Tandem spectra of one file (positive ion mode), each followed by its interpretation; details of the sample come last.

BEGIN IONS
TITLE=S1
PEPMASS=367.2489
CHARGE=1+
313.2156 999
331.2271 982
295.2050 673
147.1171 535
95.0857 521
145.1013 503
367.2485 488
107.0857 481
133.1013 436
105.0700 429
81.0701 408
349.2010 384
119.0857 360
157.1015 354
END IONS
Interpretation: Precursor loses 2 H2O to 331.2271, 3 H2O to 313.2156. By mass alone: 157.1015 C12H13+, 147.1171 C11H15+, 145.1013 C11H13+, 133.1013 C10H13+, 119.0857 C9H11+, 107.0857 C8H11+, 105.0700 C8H9+, 95.0857 C7H11+, 81.0701 C6H9+. RT 139 s.

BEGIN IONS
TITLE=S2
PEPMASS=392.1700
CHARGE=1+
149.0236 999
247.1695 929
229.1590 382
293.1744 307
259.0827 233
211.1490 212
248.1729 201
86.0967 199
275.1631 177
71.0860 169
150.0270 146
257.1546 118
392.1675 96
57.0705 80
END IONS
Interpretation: Tentative composition C20H26NO7+. This spectrum alone may not be enough to confirm it. RT 138 s.
Assigned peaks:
- 392.1675 C20H26NO7+ (precursor)
- 293.1744 C17H25O4+
- 275.1631 C17H23O3+
- 259.0827 C11H15O7+
- 257.1546 C17H21O2+
- 247.1695 C16H23O2+
- 229.1590 C16H21O+
- 211.1490 C16H19+
- 149.0236 C8H5O3+
- 71.0860 C5H11+
- 57.0705 C4H9+

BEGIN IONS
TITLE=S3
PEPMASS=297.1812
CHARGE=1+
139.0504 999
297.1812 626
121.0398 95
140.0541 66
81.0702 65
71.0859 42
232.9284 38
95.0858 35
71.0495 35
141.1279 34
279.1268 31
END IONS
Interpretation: Formula candidates: C15H25N2O4+ 0.24. By mass alone: 81.0702 C6H9+. RT 138 s.

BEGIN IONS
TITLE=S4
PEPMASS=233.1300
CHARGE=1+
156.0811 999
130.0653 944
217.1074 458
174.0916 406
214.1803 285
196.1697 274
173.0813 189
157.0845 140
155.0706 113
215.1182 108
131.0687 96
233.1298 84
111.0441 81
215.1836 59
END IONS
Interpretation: Tentative composition C13H17N2O2+. RT 139 s.
Assigned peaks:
- 233.1298 C13H17N2O2+ (precursor)
- 215.1182 C13H15N2O+
- 174.0916 C11H12NO+
- 156.0811 C11H10N+
- 130.0653 C9H8N+
- 111.0441 C6H7O2+
Structure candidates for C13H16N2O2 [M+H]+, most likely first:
- 26% N-acetyl-l-tryptophanol, CC(=O)NC(CO)Cc1c[nH]c2ccccc12
- 74% other

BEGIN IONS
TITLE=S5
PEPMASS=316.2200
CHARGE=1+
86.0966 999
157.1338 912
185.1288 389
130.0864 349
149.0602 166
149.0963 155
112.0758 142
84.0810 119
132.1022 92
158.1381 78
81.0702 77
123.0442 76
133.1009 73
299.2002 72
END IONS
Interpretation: By mass alone: 86.0966 C5H12N+, 84.0810 C5H10N+, 81.0702 C6H9+. RT 138 s.

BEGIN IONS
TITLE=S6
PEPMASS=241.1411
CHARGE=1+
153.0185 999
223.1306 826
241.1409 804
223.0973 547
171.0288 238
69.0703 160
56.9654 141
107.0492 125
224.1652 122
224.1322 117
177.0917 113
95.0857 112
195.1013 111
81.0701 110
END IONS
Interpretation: Precursor loses H2O to 223.1306. By mass alone: 69.0703 C5H9+. RT 138 s.

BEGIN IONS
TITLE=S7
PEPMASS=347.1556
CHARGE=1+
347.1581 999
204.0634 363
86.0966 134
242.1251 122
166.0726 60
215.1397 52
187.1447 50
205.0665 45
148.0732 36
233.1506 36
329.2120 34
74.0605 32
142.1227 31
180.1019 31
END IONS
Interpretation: By mass alone: 86.0966 C5H12N+, 74.0605 C3H8NO+. RT 140 s.

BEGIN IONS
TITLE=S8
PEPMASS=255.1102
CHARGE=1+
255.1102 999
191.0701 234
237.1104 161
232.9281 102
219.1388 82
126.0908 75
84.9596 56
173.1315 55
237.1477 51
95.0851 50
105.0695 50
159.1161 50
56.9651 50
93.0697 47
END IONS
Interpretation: Ion C13H16N2NaO2+, likely [M+Na]+ of C13H16N2O2; structure open. Another ion of the same compound would help confirm this. RT 139 s.
Assigned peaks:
- 255.1102 C13H16N2NaO2+ (precursor)
- 159.1161 C12H15+
- 126.0908 C7H12NO+
- 105.0695 C8H9+
- 95.0851 C7H11+
- 93.0697 C7H9+

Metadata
Organism or sample type: Rattus norvegicus
Mass spectrometer: Q Exactive
Sample: material: feces
Study: ONR RatStudy
Tags: Sleep Deprivation
Repository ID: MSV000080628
